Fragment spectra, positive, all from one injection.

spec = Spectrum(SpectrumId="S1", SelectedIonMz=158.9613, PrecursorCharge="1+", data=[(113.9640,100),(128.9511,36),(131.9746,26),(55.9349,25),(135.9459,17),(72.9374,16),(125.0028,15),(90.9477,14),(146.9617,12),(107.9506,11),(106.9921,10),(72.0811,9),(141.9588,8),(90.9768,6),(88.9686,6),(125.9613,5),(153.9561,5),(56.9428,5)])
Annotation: Reads as inorganic or metal-containing ion. Confidence 0.80. tR 122 s.

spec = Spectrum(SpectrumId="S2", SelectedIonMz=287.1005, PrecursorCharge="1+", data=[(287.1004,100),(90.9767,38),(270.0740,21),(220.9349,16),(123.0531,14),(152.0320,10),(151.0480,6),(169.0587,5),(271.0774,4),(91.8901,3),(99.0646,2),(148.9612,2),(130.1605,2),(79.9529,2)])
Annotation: Best structure, with high confidence: Phenylacetylglutamine, NC(=O)CCC(NC(=O)Cc1ccccc1)C(=O)O (C13H16N2O4, [M+Na]+). tR 123 s.

spec = Spectrum(SpectrumId="S3", SelectedIonMz=310.1765, PrecursorCharge="1+", data=[(130.0502,100,"C5H8NO3+"),(265.1184,20,"C13H17N2O4+ (C2H7N lost)"),(136.0761,17,"C8H10NO+"),(129.0661,14,"C5H9N2O2+"),(147.0767,12,"C5H11N2O3+"),(84.0445,10,"C4H6NO+"),(248.0924,8),(91.0543,7,"C7H7+"),(101.0711,4),(131.0537,3),(266.1219,3)])
Annotation: Ion formula probably C15H24N3O4+. Class: Carboxylic acids and derivatives. Confidence 0.89. tR 123 s.

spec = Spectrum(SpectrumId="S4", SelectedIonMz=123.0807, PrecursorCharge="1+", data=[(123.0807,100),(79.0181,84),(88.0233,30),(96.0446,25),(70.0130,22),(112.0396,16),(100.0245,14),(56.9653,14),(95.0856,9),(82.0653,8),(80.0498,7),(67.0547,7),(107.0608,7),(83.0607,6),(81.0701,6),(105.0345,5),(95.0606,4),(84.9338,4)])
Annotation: Ion C8H11O+, likely [M+H]+ of C8H10O; structure open. tR 123 s.

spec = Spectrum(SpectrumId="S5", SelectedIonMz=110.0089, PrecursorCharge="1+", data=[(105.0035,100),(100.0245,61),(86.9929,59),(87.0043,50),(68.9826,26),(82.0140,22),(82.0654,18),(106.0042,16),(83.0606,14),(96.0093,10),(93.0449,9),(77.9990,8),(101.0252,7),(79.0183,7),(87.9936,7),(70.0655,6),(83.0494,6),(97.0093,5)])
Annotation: Probably not a sample metabolite as such: magnesium adduct ion, MgC3H4NO2+. Confidence 0.88. tR 130 s.

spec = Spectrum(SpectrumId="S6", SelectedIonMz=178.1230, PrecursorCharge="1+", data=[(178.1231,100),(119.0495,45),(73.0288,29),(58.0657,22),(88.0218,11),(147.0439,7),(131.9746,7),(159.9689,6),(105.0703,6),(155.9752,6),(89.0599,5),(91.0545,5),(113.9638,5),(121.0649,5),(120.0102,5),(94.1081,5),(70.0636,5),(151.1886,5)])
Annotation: Ion C11H16NO+, likely [M+H]+ of C11H15NO; structure open. tR 130 s.

spec = Spectrum(SpectrumId="S7", SelectedIonMz=171.1859, PrecursorCharge="1+", data=[(100.1122,100,"C6H14N+ (C4H9N lost)"),(142.1469,38),(99.0807,29),(74.0604,19),(148.9774,14),(130.9669,13),(88.9528,11),(72.0811,10,"C4H10N+ (C6H13N lost)"),(113.1076,10,"C6H13N2+ (C4H10 lost)"),(171.1858,9,"C10H23N2+ (precursor)"),(111.0808,9),(89.0712,8),(71.0495,7),(125.0964,7),(128.1437,7,"C8H18N+ (C2H5N lost)"),(58.0656,6,"C3H8N+"),(86.0966,6,"C5H12N+ (C5H11N lost)"),(93.0701,5,"C7H9+ (C3H14N2 lost)")])
Annotation: Ion C10H23N2+, likely [M+H]+ of C10H22N2; structure open. Confidence 0.74. tR 131 s.

spec = Spectrum(SpectrumId="S8", SelectedIonMz=194.1183, PrecursorCharge="1+", data=[(194.1182,100,"C11H16NO2+ (precursor)"),(135.0445,47,"C8H7O2+ (C3H9N lost)"),(89.0599,23),(58.0657,16,"C3H8N+"),(138.0665,15),(59.0496,13,"C3H7O+"),(91.8914,4),(133.0863,4),(149.9617,4),(149.0600,3,"C9H9O2+ (C2H7N lost)"),(172.9780,3),(136.0480,3),(107.0490,2,"C7H7O+ (C4H9NO lost)"),(73.0287,2,"C3H5O2+"),(126.8887,2),(149.0965,2),(126.9723,2),(130.0174,2)])
Annotation: Ion formula probably C11H16NO2+. Confidence 0.66. tR 132 s.
Candidates for C11H16NO2 [M]+, with the chance of each: (3-carboxyphenyl)methyl-trimethylazanium, C[N+](C)(C)Cc1cccc(C(=O)O)c1: 39%; (4-carboxyphenyl)methyl-trimethylazanium, C[N+](C)(C)Cc1ccc(C(=O)O)cc1: 5%; not listed: 56%

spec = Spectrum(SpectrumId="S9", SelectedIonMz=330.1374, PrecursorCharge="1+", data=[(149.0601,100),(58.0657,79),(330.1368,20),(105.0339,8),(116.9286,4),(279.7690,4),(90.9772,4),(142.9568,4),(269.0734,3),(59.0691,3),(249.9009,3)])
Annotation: Fragments with one fitting formula: 58.0657 C3H8N+. Ranked ion formulas (unconfirmed): C15H24NO5S+, score 0.38. tR 132 s.

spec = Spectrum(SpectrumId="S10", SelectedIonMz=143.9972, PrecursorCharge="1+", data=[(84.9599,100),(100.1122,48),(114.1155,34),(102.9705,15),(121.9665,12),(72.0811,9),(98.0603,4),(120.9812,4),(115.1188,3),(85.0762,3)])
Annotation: No confident match or formula. tR 134 s.

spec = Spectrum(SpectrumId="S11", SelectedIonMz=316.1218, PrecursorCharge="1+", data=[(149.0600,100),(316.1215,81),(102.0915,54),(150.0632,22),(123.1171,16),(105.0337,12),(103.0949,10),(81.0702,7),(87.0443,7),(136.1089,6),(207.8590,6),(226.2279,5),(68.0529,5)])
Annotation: Fragments with one fitting formula: 123.1171 C9H15+, 102.0915 C5H12NO+, 87.0443 C4H7O2+, 81.0702 C6H9+. Ranked ion formulas (unconfirmed): C14H22NO5S+, score 0.41. tR 136 s.

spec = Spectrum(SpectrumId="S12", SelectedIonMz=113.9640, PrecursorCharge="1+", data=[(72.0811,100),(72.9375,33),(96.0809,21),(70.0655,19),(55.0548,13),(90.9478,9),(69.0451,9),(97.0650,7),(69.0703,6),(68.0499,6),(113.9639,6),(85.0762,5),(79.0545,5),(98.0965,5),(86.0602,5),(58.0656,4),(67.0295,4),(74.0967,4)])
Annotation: Probably not a sample metabolite as such: iron adduct ion, FeC2H4NO+. This scan alone may not settle the call. Confidence 0.95. tR 136 s.

spec = Spectrum(SpectrumId="S13", SelectedIonMz=314.2175, PrecursorCharge="1+", data=[(149.0600,100,"C9H9O2+"),(89.0598,33,"C4H9O2+"),(133.0863,19,"C6H13O3+"),(105.0337,17,"C7H5O+"),(102.0914,8),(297.1913,6,"C13H29O7+ (NH3 lost)"),(91.8904,4),(91.8928,4),(150.0637,4),(193.9002,3),(103.0391,3),(83.9017,3)])
Annotation: Ion C13H32NO7+, likely [M+NH4]+ of C13H28O7; structure open. Confidence 0.71. tR 138 s.
Candidates for C13H28O7 [M+NH4]+, with the chance of each: hexaethylene glycol monomethyl ether, COCCOCCOCCOCCOCCOCCO: 28%; OCCCOCCOCCOCCOCCOCCO: 17%; CC(O)COCCOCCOCCOCCOCCO: 5%; not listed: 50%

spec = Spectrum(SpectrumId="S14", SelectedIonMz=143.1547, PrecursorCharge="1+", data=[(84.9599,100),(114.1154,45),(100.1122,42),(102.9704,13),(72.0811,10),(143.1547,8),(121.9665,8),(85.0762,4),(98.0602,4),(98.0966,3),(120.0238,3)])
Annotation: Ion C8H19N2+, likely [M+H]+ of C8H18N2; structure open. Some main peaks are unassigned, so the spectrum may be mixed. tR 139 s.

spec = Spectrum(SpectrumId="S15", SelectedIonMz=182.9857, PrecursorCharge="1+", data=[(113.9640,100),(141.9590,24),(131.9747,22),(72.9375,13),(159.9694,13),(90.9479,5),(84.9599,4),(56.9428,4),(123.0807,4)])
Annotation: Reads as inorganic or metal-containing ion. Confidence 0.80. tR 141 s.

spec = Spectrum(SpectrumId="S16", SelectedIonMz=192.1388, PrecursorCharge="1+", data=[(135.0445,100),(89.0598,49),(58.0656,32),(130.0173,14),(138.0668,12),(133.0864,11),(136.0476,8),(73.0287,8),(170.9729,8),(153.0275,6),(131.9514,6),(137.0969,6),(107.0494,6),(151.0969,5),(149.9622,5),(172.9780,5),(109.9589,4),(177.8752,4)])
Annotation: Ion formula probably C12H18NO+. The call may need more than this one scan. Some main peaks are unassigned, so the spectrum may be mixed. tR 143 s.

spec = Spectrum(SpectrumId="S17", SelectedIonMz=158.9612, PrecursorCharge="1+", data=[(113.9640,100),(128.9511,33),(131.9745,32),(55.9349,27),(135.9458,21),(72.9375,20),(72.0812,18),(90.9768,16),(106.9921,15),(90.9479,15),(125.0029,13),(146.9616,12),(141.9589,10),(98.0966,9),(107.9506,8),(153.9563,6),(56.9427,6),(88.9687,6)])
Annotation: Reads as inorganic or metal-containing ion. Confidence 0.80. tR 145 s.

spec = Spectrum(SpectrumId="S18", SelectedIonMz=132.1023, PrecursorCharge="1+", data=[(86.0967,100,"C5H12N+ (CH2O2 lost)"),(114.0918,12,"C6H12NO+ (H2O lost)"),(72.0812,10,"C4H10N+ (C2H4O2 lost)"),(132.1023,7,"C6H14NO2+ (precursor)"),(69.0702,4,"C5H9+ (CH5NO2 lost)"),(87.0999,4),(125.0029,4),(113.9640,4),(58.0657,3),(91.8901,3),(106.9920,3)])
Annotation: [M+H]+ of C6H13NO2; a weak lead is Leucine, CC(C)CC(N)C(=O)O or something close to it. Class: Carboxylic acids and derivatives. Confidence 0.58. tR 145 s.
Candidates for C6H13NO2 [M+H]+, with the chance of each: Leucine, CC(C)CC(N)C(=O)O: 58%; Isoleucine, CCC(C)C(N)C(=O)O: 10%; not listed: 32%

spec = Spectrum(SpectrumId="S19", SelectedIonMz=156.1386, PrecursorCharge="1+", data=[(156.1386,100,"C9H18NO+ (precursor)"),(86.0966,28,"C5H12N+ (C4H6O lost)"),(125.0028,21),(106.9921,20),(114.0916,17,"C6H12NO+ (C3H6 lost)"),(111.1171,17,"C8H15+ (CH3NO lost)"),(69.0704,11,"C5H9+ (C4H9NO lost)"),(97.0650,9,"C6H9O+ (C3H9N lost)"),(58.0657,8,"C3H8N+ (C6H10O lost)"),(57.0704,8,"C4H9+ (C5H9NO lost)"),(97.0078,7),(111.0807,6,"C7H11O+ (C2H7N lost)"),(111.9686,6),(72.0811,5,"C4H10N+ (C5H8O lost)"),(113.1075,5),(71.0859,4,"C5H11+ (C4H7NO lost)"),(100.0757,4,"C5H10NO+ (C4H8 lost)"),(97.1015,4,"C7H13+ (C2H5NO lost)")])
Annotation: Tentatively the lipid FA 9:1 amide (C9H17NO, [M+H]+). Confidence 0.61. tR 146 s.

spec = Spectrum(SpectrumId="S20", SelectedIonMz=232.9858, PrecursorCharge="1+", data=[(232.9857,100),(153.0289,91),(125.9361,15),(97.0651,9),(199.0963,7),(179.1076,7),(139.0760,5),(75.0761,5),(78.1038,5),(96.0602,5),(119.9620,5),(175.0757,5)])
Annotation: Neutral losses: SO3 to 153.0289. tR 147 s.

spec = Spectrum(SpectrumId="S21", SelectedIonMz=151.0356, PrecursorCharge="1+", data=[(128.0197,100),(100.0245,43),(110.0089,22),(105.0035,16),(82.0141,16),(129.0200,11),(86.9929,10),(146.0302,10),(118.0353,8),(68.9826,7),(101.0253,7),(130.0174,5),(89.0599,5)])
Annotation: Probably not a sample metabolite as such: magnesium adduct ion, MgC5H7N2O2+. Confidence 0.79. tR 151 s.

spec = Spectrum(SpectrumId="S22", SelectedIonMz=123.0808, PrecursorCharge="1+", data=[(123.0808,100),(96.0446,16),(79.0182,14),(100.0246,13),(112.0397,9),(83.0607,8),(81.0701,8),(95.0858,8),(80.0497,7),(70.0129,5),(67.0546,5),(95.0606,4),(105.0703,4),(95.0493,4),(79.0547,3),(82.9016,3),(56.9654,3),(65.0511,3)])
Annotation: Ion C8H11O+, likely [M+H]+ of C8H10O; structure open. tR 154 s.

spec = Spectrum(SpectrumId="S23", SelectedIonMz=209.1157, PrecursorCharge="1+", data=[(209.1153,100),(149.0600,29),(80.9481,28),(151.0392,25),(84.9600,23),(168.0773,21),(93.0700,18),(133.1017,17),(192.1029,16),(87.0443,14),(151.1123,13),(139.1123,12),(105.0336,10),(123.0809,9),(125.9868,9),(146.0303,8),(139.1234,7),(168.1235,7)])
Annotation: Ion formula probably C10H18NaO3+. The call may need more than this one scan. tR 155 s.

spec = Spectrum(SpectrumId="S24", SelectedIonMz=143.1547, PrecursorCharge="1+", data=[(84.9599,100),(114.1155,76),(100.1122,58,"C6H14N+ (C2H5N lost)"),(72.0811,16,"C4H10N+ (C4H9N lost)"),(143.1547,13,"C8H19N2+ (precursor)"),(102.9704,12),(121.9664,9),(85.0762,6,"C4H9N2+ (C4H10 lost)"),(115.1188,5),(98.0602,4),(98.0967,4,"C6H12N+ (C2H7N lost)"),(101.1157,4),(120.0239,3)])
Annotation: Ion C8H19N2+, likely [M+H]+ of C8H18N2; structure open. Confidence 0.75. tR 160 s.

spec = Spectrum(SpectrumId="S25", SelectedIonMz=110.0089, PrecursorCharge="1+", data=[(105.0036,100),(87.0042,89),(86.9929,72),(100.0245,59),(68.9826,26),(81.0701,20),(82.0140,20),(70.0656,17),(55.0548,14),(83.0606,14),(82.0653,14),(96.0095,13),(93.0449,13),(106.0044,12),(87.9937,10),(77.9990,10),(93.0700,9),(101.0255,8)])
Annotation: Probably not a sample metabolite as such: magnesium adduct ion, MgC3H4NO2+. Confidence 0.96. tR 161 s.

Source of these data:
Source: Homo sapiens
Mass spectrometer: Q Exactive
Study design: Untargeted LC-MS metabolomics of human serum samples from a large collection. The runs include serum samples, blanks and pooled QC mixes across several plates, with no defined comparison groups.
Run details: material: serum
Data set: U19 T1000 Serum Untargeted Metabolomics
